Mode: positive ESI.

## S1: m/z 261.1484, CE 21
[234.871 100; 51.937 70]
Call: The ion is C16H21O3+. This scan alone may not settle the call. Retention 27.0 min.

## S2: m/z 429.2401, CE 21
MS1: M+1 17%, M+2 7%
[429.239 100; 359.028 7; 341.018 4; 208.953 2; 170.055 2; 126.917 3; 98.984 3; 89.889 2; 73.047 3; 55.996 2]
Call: Likely siloxane background ion. This scan alone may not settle the call. Estimated probability 0.93. Retention 27.0 min.

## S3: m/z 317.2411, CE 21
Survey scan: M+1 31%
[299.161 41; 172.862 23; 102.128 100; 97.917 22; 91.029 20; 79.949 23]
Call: No annotation. Retention 27.0 min.

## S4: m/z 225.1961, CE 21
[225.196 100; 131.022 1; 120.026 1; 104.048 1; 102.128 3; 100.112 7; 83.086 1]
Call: Tentatively Dicyclohexylurea, O=C(NC1CCCCC1)NC1CCCCC1 (C13H24N2O, [M+H]+). Estimated probability 0.65. Retention 27.0 min.
Annotated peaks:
  83.086 C6H11+
  100.112 C6H14N+
  102.128 C6H16N+
  225.196 C13H25N2O+ (precursor)
Chance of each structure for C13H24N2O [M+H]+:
  Dicyclohexylurea, O=C(NC1CCCCC1)NC1CCCCC1: 65%
  none of these: 35%

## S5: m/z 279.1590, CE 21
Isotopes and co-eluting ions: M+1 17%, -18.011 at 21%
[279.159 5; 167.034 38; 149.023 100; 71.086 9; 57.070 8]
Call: Tentatively MEHP, CCCCC(CC)COC(=O)c1ccccc1C(=O)O (C16H22O4, [M+H]+). Estimated probability 0.67. Retention 27.0 min.
Annotated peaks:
  57.070 C4H9+
  71.086 C5H11+
  149.023 C8H5O3+
  167.034 C8H7O4+
  279.159 C16H23O4+ (precursor)
Chance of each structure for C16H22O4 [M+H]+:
  MEHP, CCCCC(CC)COC(=O)c1ccccc1C(=O)O: 67%
  Octyl hydrogen phthalate, CCCCCCCCOC(=O)c1ccccc1C(=O)O: 4%
  none of these: 29%

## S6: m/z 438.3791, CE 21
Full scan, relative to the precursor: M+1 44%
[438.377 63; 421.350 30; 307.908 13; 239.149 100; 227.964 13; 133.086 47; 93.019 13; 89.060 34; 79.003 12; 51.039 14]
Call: C23H52NO6+; most likely C23H48O6 as [M+NH4]+. No structure assigned. Estimated probability 0.84. Retention 27.0 min.
Annotated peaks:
  79.003 CH3O4+
  239.149 C10H23O6+
  438.377 C23H52NO6+ (precursor)
Chance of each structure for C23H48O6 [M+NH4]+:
  2-[2-[2-[2-(2-tridecoxyethoxy)ethoxy]ethoxy]ethoxy]ethanol, CCCCCCCCCCCCCOCCOCCOCCOCCOCCO: 25%
  none of these: 75%

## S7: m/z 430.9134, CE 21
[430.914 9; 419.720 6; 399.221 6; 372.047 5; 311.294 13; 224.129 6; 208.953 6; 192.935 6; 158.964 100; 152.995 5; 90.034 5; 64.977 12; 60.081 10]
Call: Likely inorganic or metal-containing ion. This scan alone may not settle the call. Estimated probability 0.78. The spectrum may be mixed. Retention 27.0 min.

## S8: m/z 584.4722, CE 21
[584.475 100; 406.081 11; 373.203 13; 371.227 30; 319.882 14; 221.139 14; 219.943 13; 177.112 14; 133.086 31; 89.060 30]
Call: [M+NH4]+ of C30H62O9; a weak lead is CCCCCCCCCCCCCCOCCOCCOCCOCCOCCOCCOCCOCCO or something close to it. Likely class: Organooxygen compounds. Estimated probability 0.51. Retention 27.0 min.
Annotated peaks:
  89.060 C4H9O2+
  133.086 C6H13O3+
  177.112 C8H17O4+
  221.139 C10H21O5+
  371.227 C16H35O9+
  584.475 C30H66NO9+ (precursor)
Chance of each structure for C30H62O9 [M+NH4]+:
  CCCCCCCCCCCCCCOCCOCCOCCOCCOCCOCCOCCOCCO: 48%
  none of these: 52%

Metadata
Sample origin: Homo sapiens; human cytomegalovirus
MS platform: Thermo Orbitrap Exploris 240
Preparation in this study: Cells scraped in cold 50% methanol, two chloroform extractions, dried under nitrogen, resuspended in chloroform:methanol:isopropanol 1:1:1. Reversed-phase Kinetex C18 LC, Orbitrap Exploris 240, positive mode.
Method: positive mode, reversed phase C18
Treatment: HCMV infection with vehicle (water)
Strain: primary human foreskin fibroblasts (HFF)
Time: 72 hours post infection
Material: cultured primary fibroblast cells
Data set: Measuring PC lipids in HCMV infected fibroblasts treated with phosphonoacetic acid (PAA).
